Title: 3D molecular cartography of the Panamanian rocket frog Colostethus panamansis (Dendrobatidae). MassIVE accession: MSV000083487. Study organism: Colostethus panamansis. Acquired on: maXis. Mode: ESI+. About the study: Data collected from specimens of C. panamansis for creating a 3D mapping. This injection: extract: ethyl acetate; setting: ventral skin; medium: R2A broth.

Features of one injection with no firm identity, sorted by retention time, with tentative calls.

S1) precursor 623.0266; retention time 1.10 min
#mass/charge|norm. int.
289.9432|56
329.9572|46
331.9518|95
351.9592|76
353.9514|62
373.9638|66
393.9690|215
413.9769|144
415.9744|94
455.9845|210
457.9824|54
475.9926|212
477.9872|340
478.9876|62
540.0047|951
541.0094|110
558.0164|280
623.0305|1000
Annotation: Likely inorganic or metal-containing ion.

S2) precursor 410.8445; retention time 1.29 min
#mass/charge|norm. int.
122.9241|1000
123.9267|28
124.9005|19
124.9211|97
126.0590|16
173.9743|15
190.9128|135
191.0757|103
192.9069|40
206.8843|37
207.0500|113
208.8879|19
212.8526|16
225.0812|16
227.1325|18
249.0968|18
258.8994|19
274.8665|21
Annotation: Likely inorganic or metal-containing ion.

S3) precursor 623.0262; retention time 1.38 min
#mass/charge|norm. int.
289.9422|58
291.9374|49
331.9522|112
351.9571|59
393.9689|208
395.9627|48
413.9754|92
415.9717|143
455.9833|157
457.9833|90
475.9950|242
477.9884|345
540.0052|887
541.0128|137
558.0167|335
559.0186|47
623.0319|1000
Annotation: Likely inorganic or metal-containing ion.

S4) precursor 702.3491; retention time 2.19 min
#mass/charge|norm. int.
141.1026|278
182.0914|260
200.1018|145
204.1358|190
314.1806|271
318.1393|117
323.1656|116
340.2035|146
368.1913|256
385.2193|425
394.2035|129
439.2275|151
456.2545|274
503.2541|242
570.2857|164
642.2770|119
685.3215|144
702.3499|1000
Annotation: Mass differences fit NH3 to 685.3215. Formula candidates: C32H52N3O14+ (96% of fragment height).

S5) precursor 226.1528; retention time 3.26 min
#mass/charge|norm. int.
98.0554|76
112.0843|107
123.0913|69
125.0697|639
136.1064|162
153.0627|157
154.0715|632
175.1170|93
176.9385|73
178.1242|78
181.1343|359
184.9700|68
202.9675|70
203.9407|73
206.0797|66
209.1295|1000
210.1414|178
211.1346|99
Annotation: Likely formula C11H19N3O2 ([M+H]+, ion C11H20N3O2+). A better scan would help confirm this.
Fragment ions: 209.1295 = C11H17N2O2+ loss of NH3; 181.1343 = C10H17N2O+ loss of CH3NO; 136.1064 = C4H14N3O2+ loss of C7H6; 125.0697 = C6H9N2O+ loss of C5H11NO; 123.0913 = C7H11N2+ loss of C4H9NO2
Chance of each structure for C11H19N3O2 [M+H]+: NCCCCC1NC(=O)C2CCCN2C1=O, p=35%; not listed, p=65%

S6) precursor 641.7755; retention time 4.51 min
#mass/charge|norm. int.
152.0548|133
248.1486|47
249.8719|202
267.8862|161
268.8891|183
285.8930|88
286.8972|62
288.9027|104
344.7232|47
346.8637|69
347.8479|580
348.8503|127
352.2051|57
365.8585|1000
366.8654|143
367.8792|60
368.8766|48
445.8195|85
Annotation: Likely inorganic or metal-containing ion.

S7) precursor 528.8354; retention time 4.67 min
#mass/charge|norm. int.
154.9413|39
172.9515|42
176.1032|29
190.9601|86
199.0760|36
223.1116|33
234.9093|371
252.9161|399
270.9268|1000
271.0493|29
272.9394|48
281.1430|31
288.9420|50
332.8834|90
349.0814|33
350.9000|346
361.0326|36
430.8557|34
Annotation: Likely inorganic or metal-containing ion.

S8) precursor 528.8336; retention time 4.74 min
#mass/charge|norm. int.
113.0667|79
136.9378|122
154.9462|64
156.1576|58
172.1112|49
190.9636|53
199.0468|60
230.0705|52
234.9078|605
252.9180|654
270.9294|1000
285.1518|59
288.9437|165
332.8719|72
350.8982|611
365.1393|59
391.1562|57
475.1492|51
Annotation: Likely inorganic or metal-containing ion.

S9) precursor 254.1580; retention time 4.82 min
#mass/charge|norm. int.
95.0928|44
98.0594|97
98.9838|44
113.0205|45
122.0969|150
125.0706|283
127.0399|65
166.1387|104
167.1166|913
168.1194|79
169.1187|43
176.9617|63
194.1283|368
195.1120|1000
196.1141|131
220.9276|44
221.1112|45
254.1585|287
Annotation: Likely formula C11H19N5O2 ([M+H]+, ion C11H20N5O2+). A better scan would help confirm this.
Fragment ions: 254.1585 = C11H20N5O2+ precursor; 195.1120 = C10H15N2O2+ loss of CH5N3; 194.1283 = C10H16N3O+ loss of CH4N2O; 125.0706 = C6H9N2O+ loss of C5H11N3O; 122.0969 = C8H12N+ loss of C3H8N4O2; 98.0594 = C5H8NO+ loss of C6H12N4O
Chance of each structure for C11H19N5O2 [M+H]+: Verpacamide A, NC(N)=NCCCC1NC(=O)C2CCCN2C1=O, p=47%; not listed, p=53%

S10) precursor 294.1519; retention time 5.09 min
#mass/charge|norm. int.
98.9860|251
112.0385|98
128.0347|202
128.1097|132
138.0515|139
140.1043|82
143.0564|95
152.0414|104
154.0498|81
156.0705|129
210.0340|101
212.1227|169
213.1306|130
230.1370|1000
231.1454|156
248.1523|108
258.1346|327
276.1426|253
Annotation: Best ion formula, uncertain: C12H24NO7+. A better scan would help confirm this.
Fragment ions: 276.1426 = C12H22NO6+ loss of H2O; 258.1346 = C12H20NO5+ loss of 2 H2O; 230.1370 = C11H20NO4+ loss of CH2O2 + H2O; 154.0498 = C7H8NO3+ loss of C5H16O4; 128.0347 = C5H6NO3+ loss of C7H18O4; 112.0385 = C5H6NO2+ loss of C7H18O5

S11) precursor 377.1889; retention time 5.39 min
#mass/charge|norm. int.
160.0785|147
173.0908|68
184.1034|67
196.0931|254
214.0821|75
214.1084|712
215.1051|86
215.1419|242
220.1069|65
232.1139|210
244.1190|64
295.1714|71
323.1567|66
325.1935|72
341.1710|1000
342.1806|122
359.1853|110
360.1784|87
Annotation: Formula candidates: C20H29N2O3S+ (87% of fragment height).

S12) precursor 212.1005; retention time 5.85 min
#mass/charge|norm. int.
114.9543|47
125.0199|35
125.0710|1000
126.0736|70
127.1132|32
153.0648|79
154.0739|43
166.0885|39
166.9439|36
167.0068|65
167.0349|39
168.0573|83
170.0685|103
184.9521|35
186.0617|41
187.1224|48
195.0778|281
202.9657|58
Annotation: Likely formula C9H13N3O3 ([M+H]+, ion C9H14N3O3+). A better scan would help confirm this.
Fragment ions: 195.0778 = C9H11N2O3+ loss of NH3; 153.0648 = C7H9N2O2+ loss of C2H5NO; 125.0710 = C6H9N2O+ loss of C3H5NO2
Chance of each structure for C9H13N3O3 [M+H]+: NC(=O)CC1NC(=O)C2CCCN2C1=O (in silico), p=6%; 2-amino-3-(4,6-dimethyl-2-oxopyrimidin-1-yl)propanoic acid, Cc1cc(C)n(CC(N)C(=O)O)c(=O)n1, p=4%; not listed, p=90%

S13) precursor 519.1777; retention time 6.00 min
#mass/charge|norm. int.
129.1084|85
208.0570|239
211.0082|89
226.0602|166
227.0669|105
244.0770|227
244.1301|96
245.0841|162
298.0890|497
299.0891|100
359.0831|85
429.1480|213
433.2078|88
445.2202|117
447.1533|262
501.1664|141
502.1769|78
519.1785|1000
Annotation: Mass differences fit H2O to 501.1664. Formula candidates: C20H31N4O10S+ (88% of fragment height).

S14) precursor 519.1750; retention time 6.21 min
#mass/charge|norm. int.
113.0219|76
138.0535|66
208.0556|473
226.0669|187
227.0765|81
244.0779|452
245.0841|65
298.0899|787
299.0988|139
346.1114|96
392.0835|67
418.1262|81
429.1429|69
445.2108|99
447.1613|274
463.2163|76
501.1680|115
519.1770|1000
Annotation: Mass differences fit H2O to 501.1680. Formula candidates: C26H28N2NaO8+ (89% of fragment height).

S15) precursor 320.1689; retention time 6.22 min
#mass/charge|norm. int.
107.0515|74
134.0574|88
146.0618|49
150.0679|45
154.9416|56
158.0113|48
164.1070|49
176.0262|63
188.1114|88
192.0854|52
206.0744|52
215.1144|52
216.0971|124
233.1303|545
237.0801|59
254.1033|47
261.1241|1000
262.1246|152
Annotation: Tentatively N=C(N)NCCCC1NC(=O)C(Cc2ccc(O)cc2)NC1=O or a related isomer (C15H21N5O3, [M+H]+). A better scan would help confirm this.
Fragment ions: 261.1241 = C14H17N2O3+ loss of CH5N3; 254.1033 = C13H12N5O+ loss of C2H10O2; 233.1303 = C13H17N2O2+ loss of C2H5N3O; 215.1144 = C8H15N4O3+ loss of C7H7N; 164.1070 = C10H14NO+ loss of C5H8N4O2; 146.0618 = C9H8NO+ loss of C6H14N4O2; 134.0574 = C3H8N3O3+ loss of C12H14N2
Chance of each structure for C15H21N5O3 [M+H]+: N=C(N)NCCCC1NC(=O)C(Cc2ccc(O)cc2)NC1=O, p=58%; not listed, p=42%

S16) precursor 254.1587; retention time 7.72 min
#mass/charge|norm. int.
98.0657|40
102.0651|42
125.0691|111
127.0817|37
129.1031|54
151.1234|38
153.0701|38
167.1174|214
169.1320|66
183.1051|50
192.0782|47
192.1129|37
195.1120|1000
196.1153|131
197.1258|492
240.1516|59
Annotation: Tentatively Verpacamide A, NC(N)=NCCCC1NC(=O)C2CCCN2C1=O or a related isomer (C11H19N5O2, [M+H]+).
Fragment ions: 195.1120 = C10H15N2O2+ loss of CH5N3; 167.1174 = C9H15N2O+ loss of C2H5N3O; 129.1031 = C6H13N2O+ loss of C5H7N3O; 102.0651 = C3H8N3O+ loss of C8H12N2O
Chance of each structure for C11H19N5O2 [M+H]+: Verpacamide A, NC(N)=NCCCC1NC(=O)C2CCCN2C1=O, p=60%; not listed, p=40%

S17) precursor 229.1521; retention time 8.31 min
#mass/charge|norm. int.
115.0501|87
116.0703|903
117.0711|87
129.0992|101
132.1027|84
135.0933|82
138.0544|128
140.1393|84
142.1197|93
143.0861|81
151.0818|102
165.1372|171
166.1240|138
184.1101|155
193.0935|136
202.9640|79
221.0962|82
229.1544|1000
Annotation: Mass differences fit CH2O2 + H2O to 165.1372. Fragments with one fitting formula: 116.0703 C5H10NO2+. Formula candidates: C11H21N2O3+ (60% of fragment height).

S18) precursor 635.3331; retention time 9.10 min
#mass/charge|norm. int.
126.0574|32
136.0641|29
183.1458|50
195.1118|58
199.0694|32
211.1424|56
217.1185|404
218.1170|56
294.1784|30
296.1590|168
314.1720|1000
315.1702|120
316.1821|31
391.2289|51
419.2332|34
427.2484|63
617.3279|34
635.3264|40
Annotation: Likely formula C30H46N6O9 ([M+H]+, ion C30H47N6O9+).
Fragment ions: 315.1702 = C18H23N2O3+; 218.1170 = C13H16NO2+; 195.1118 = C10H15N2O2+
Chance of each structure for C30H46N6O9 [M+H]+: CC(C)CC(NC(=O)C1CCCN1C(=O)C1CCC(=O)N1)C(=O)N1CCCC1C(=O)N1CCCC1C(=O)NC(C(=O)O)C(C)O (in silico), p=13%; CCC(C)C(NC(=O)C1CCCN1C(=O)C1CCC(=O)N1)C(=O)N1CCCC1C(=O)N1CCCC1C(=O)NC(C(=O)O)C(C)O (in silico), p=3%; not listed, p=84%

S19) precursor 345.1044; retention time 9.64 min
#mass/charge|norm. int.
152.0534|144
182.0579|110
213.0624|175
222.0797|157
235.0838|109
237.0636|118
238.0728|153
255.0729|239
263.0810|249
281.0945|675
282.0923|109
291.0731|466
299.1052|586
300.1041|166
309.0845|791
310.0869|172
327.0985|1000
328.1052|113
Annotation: Mass differences fit 2 H2O to 309.0845, 3 H2O to 291.0731, C5H8O4 to 213.0624.

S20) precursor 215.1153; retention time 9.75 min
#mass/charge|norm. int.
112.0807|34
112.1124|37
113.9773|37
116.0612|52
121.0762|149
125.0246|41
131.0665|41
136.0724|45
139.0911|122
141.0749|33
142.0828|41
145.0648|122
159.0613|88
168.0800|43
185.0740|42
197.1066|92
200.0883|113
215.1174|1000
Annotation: The ion is C13H15N2O+. A better scan would help confirm this.

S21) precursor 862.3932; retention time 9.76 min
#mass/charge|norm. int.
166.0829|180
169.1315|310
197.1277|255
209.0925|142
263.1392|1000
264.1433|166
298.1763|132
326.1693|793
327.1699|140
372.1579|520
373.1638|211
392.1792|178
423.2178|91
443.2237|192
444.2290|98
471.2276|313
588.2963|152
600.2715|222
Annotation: Likely formula C43H55N7O12 ([M+H]+, ion C43H56N7O12+).
Fragment ions: 263.1392 = C14H19N2O3+; 209.0925 = C10H13N2O3+; 197.1277 = C10H17N2O2+

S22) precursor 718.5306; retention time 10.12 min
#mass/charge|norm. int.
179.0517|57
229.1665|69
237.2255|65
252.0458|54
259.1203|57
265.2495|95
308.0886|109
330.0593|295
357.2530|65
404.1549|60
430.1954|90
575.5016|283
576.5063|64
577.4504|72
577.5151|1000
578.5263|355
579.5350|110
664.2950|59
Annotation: Tentatively the lipid PE 34:1 (C39H76NO8P, [M+H]+).
Fragment ions: 579.5350 = C37H71O4+ loss of C2H6NO4P; 578.5263 = C33H73NO4P+ loss of C6H4O4; 577.5151 = C37H69O4+ loss of C2H8NO4P; 357.2530 = C20H38O3P+; 265.2495 = C18H33O+

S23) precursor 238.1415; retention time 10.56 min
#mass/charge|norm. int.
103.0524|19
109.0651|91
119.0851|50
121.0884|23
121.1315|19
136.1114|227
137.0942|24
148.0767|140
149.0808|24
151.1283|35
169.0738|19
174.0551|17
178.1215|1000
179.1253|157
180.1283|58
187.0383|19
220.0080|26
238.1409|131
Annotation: Likely formula C13H19NO3 ([M+H]+, ion C13H20NO3+). A better scan would help confirm this.
Fragment ions: 178.1215 = C11H16NO+ loss of C2H4O2; 148.0767 = C9H10NO+ loss of C4H10O2; 136.1114 = C9H14N+ loss of C4H6O3; 119.0851 = C9H11+ loss of C4H9NO3; 109.0651 = C7H9O+ loss of C6H11NO2

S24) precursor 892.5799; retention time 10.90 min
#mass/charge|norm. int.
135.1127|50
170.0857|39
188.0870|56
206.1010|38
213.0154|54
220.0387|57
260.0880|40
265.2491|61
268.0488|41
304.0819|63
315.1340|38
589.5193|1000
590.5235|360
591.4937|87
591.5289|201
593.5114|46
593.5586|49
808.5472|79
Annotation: Best ion formula, uncertain: C46H87NO13P+.
Fragment ions: 808.5472 = C45H79NO9P+ loss of CH8O4; 593.5586 = C42H73O+; 589.5193 = C38H69O4+; 260.0880 = C7H19NO7P+; 213.0154 = C5H10O7P+

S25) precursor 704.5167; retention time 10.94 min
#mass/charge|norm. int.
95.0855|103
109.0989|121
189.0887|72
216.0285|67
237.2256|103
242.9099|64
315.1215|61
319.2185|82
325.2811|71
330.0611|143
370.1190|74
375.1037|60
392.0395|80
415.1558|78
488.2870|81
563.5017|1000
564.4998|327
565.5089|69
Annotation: Likely formula C38H74NO8P ([M+H]+, ion C38H75NO8P+).
Fragment ions: 564.4998 = C35H66NO4+ loss of C3H9O4P; 563.5017 = C36H67O4+ loss of C2H8NO4P; 95.0855 = C7H11+
